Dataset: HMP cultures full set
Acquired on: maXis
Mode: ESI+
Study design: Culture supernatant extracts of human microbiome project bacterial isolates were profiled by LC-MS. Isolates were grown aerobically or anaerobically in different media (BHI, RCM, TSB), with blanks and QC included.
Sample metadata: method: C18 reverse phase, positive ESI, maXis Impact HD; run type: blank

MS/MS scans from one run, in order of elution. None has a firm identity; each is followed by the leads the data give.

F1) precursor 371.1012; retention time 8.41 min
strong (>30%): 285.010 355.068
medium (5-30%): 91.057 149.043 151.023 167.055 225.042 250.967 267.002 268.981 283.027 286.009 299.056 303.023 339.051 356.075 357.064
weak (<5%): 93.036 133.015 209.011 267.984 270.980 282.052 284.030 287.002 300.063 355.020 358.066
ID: Reads as siloxane background ion.

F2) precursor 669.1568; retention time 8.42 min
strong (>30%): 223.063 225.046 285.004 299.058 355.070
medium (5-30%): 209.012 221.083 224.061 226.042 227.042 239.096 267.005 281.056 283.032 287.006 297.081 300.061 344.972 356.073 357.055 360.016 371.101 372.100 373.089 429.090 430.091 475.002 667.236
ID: Reads as siloxane background ion.

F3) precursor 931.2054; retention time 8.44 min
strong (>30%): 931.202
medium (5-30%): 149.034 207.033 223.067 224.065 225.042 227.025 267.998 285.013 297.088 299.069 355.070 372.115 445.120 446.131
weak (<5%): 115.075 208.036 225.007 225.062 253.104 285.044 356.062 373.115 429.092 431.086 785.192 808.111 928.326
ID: Reads as siloxane background ion. This scan alone may not settle the call.

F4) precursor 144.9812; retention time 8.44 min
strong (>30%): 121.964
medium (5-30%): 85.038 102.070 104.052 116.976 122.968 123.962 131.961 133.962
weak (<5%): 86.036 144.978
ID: Reads as inorganic or metal-containing ion.

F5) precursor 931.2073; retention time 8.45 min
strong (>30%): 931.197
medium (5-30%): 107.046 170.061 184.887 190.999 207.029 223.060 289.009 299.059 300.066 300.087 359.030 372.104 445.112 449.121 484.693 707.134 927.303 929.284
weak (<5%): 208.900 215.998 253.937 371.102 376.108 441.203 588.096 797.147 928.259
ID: Reads as siloxane background ion. This scan alone may not settle the call.

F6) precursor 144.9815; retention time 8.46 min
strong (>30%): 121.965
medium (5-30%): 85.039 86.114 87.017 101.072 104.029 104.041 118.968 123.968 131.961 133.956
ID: Tentative composition C2H7ClO3P+. This scan alone may not settle the call. Much of the strong signal is not assigned to this ion.

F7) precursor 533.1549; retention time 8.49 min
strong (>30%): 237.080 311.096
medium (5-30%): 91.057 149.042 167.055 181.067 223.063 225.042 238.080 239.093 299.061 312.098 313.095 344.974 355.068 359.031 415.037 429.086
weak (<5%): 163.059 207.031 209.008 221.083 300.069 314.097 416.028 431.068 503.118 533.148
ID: Candidate ion formulas, none certain: C20H29N4O11S+, score 0.13. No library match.

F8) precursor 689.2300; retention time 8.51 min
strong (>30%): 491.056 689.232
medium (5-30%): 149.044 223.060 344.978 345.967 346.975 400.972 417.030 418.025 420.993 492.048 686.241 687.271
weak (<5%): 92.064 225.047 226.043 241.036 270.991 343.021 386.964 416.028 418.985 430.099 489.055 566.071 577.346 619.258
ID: Formula: undetermined. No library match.

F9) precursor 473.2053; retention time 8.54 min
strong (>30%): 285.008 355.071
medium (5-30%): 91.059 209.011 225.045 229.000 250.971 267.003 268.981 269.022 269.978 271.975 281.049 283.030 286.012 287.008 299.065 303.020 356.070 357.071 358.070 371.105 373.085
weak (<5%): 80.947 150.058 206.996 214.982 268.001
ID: Reads as siloxane background ion.

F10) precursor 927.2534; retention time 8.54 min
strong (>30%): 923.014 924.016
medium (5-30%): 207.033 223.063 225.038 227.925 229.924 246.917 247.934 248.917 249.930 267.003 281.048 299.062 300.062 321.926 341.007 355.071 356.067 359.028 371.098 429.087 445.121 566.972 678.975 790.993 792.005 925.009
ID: Reads as siloxane background ion. This scan alone may not settle the call.

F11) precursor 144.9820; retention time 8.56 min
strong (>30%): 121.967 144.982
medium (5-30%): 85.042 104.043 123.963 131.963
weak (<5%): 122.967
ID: Reads as inorganic or metal-containing ion.

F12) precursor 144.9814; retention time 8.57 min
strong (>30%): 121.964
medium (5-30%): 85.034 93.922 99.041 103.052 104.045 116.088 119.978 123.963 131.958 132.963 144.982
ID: Tentative composition C2H7ClO3P+. This scan alone may not settle the call. Much of the strong signal is not assigned to this ion.

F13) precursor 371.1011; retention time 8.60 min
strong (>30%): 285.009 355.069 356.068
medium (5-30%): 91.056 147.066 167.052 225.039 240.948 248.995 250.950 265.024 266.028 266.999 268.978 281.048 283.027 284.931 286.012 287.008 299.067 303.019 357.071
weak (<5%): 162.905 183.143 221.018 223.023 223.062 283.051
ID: Reads as siloxane background ion.

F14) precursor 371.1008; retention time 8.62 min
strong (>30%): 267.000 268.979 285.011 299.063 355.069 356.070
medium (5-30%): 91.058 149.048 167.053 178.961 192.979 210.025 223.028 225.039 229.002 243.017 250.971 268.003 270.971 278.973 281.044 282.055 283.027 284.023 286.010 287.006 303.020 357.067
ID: Reads as siloxane background ion.

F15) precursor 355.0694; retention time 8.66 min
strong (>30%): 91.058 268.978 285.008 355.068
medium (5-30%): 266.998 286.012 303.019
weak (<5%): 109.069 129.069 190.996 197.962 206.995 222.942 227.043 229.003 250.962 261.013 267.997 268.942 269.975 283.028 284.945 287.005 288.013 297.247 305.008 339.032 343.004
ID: Reads as siloxane background ion.

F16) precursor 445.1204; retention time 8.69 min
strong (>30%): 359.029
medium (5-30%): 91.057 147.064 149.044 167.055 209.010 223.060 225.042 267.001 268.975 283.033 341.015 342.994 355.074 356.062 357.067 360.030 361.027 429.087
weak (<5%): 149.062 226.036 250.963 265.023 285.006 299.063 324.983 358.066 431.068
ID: Reads as siloxane background ion.

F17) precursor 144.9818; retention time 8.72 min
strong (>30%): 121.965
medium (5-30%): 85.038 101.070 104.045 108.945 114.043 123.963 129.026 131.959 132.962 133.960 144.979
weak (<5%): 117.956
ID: Tentative composition C2H7ClO3P+. This scan alone may not settle the call. Much of the strong signal is not assigned to this ion.

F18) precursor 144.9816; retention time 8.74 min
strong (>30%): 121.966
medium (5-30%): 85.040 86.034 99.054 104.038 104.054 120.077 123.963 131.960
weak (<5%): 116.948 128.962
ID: Tentative composition C2H7ClO3P+. This scan alone may not settle the call. Much of the strong signal is not assigned to this ion.

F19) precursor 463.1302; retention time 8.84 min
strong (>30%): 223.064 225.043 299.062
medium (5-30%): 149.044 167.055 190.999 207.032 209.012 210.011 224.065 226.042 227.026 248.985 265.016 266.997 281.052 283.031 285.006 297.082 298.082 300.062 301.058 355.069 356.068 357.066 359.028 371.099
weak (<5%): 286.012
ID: Formula: undetermined. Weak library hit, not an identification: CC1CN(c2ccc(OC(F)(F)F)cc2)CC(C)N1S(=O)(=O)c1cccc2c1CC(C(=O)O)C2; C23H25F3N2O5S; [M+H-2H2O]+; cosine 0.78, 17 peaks.
